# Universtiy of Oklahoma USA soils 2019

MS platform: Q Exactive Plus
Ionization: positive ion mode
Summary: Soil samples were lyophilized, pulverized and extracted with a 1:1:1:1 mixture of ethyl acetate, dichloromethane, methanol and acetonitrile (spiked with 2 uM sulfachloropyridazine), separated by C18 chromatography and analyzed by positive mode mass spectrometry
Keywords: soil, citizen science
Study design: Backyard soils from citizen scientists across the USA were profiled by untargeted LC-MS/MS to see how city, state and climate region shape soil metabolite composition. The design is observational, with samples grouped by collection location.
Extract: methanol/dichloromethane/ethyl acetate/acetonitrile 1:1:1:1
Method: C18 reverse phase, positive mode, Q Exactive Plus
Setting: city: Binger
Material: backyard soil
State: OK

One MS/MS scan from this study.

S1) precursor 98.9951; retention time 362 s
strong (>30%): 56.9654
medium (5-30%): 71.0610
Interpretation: Reads as inorganic or metal-containing ion. This scan alone may not settle the call. (p = 0.78)
